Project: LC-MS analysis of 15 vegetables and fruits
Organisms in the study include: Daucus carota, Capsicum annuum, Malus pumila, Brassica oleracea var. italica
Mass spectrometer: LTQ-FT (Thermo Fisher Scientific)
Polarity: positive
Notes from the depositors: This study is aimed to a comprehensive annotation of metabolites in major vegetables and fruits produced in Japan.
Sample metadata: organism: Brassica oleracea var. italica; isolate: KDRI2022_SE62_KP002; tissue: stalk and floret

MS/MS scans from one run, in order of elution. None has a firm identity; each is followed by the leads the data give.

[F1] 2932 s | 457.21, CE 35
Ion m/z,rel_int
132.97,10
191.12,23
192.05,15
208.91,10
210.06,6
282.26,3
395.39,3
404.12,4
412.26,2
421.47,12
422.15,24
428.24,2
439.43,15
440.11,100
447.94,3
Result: Best ion formula, uncertain: C22H33O10+. This spectrum alone may not be enough to confirm it.

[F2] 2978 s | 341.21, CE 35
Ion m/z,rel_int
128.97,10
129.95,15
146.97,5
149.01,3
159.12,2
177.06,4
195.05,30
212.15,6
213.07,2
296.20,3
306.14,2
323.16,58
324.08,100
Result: Best ion formula, uncertain: C17H29N2O5+. This spectrum alone may not be enough to confirm it.

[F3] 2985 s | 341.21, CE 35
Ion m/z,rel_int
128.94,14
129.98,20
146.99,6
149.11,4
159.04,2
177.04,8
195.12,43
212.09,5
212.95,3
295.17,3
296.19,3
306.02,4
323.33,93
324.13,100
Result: Best ion formula, uncertain: C17H29N2O5+. This spectrum alone may not be enough to confirm it.

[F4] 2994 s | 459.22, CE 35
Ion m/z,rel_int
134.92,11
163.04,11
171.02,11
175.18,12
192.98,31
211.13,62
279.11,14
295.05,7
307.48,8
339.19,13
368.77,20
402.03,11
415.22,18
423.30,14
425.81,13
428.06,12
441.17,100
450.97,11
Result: Best ion formula, uncertain: C22H35O10+. This spectrum alone may not be enough to confirm it.

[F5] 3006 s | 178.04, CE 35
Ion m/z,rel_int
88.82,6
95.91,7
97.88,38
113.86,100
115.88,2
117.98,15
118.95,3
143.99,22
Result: Best ion formula, uncertain: C6H12NOS2+. This spectrum alone may not be enough to confirm it.

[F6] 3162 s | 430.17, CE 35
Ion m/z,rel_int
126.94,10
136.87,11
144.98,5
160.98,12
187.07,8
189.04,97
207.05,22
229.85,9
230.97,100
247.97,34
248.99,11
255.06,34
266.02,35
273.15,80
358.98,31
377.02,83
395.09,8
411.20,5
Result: Best ion formula, uncertain: C19H28NO10+. This spectrum alone may not be enough to confirm it.

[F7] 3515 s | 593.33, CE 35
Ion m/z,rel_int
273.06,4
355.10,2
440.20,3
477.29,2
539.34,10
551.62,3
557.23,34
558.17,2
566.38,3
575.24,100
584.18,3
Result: Best ion formula, uncertain: C33H45N4O6+. This spectrum alone may not be enough to confirm it.

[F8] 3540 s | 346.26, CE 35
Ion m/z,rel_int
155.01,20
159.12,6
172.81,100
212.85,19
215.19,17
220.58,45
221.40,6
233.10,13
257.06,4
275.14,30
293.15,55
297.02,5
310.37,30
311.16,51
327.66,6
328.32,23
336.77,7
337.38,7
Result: Best ion formula, uncertain: C18H36NO5+. This spectrum alone may not be enough to confirm it.

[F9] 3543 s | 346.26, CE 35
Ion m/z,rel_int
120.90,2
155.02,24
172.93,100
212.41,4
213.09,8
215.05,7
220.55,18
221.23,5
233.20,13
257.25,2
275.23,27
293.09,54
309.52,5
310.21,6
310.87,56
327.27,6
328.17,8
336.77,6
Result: Best ion formula, uncertain: C18H36NO5+. This spectrum alone may not be enough to confirm it.

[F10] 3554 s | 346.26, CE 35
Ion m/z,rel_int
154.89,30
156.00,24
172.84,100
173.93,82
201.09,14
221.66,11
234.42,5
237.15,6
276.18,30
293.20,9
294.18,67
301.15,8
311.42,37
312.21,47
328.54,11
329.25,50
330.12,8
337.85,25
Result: Best ion formula, uncertain: C18H36NO5+. This spectrum alone may not be enough to confirm it.

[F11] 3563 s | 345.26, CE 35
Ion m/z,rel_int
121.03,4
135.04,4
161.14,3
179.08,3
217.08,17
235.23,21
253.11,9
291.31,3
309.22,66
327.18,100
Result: Best ion formula, uncertain: C19H37O5+. This spectrum alone may not be enough to confirm it.

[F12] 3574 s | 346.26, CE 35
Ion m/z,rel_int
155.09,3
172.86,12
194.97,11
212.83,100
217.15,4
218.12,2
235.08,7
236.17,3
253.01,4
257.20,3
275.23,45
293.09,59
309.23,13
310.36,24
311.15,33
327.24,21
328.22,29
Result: Best ion formula, uncertain: C18H36NO5+. This spectrum alone may not be enough to confirm it.

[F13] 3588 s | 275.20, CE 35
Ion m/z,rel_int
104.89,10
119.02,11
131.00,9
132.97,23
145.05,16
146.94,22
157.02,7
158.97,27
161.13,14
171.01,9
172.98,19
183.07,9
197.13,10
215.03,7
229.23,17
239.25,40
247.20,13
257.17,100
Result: Best ion formula, uncertain: C18H27O2+. This spectrum alone may not be enough to confirm it.

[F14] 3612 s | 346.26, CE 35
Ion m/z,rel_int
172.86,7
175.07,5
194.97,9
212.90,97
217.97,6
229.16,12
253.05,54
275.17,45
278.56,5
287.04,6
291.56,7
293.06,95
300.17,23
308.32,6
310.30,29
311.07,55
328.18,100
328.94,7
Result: Best ion formula, uncertain: C18H36NO5+. This spectrum alone may not be enough to confirm it.

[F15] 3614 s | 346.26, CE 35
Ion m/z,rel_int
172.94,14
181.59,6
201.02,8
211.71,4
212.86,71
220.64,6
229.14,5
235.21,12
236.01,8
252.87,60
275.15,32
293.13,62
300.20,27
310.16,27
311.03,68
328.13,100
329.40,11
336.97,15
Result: Best ion formula, uncertain: C18H36NO5+. This spectrum alone may not be enough to confirm it.

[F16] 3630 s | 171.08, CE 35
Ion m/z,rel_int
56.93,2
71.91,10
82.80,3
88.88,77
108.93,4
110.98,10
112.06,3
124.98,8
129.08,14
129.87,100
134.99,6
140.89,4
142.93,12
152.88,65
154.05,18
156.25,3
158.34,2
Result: Best ion formula, uncertain: C7H11N2O3+. This spectrum alone may not be enough to confirm it.

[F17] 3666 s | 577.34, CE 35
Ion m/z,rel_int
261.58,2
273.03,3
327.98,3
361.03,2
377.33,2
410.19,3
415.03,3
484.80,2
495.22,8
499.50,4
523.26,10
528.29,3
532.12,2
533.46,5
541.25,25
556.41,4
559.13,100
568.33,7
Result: Best ion formula, uncertain: C32H49O9+. This spectrum alone may not be enough to confirm it.

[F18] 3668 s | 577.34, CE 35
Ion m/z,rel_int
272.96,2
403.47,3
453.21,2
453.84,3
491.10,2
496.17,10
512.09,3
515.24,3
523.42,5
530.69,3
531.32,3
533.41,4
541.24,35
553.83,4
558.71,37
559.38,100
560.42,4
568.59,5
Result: Best ion formula, uncertain: C32H49O9+. This spectrum alone may not be enough to confirm it.

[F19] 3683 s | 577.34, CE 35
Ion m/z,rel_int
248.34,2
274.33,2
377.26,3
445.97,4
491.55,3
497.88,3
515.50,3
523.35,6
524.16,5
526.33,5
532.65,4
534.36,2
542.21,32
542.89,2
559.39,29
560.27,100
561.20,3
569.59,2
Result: Best ion formula, uncertain: C32H49O9+. This spectrum alone may not be enough to confirm it.

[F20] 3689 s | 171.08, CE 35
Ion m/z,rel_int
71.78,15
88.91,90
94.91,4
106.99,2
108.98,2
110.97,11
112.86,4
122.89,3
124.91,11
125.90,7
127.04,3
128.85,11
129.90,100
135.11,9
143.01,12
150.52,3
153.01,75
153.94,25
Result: Best ion formula, uncertain: C7H11N2O3+. This spectrum alone may not be enough to confirm it.

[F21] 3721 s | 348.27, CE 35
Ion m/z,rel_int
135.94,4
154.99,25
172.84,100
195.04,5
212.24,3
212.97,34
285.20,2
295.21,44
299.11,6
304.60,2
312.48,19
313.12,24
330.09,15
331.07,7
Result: Best ion formula, uncertain: C18H38NO5+. This spectrum alone may not be enough to confirm it.

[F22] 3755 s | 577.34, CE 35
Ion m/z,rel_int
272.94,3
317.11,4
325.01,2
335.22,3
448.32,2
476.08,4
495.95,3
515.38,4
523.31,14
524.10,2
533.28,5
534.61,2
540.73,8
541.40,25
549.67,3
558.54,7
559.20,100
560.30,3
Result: Best ion formula, uncertain: C32H49O9+. This spectrum alone may not be enough to confirm it.

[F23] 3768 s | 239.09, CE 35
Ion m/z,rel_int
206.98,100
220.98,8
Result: Best ion formula, uncertain: C12H15O5+. This spectrum alone may not be enough to confirm it.

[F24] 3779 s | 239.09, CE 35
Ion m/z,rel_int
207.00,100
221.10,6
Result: Best ion formula, uncertain: C12H15O5+. This spectrum alone may not be enough to confirm it.

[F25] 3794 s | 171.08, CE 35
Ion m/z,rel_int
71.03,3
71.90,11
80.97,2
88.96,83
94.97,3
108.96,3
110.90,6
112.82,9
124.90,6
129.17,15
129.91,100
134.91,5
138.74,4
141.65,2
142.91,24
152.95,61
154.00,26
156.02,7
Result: Best ion formula, uncertain: C7H11N2O3+. This spectrum alone may not be enough to confirm it.
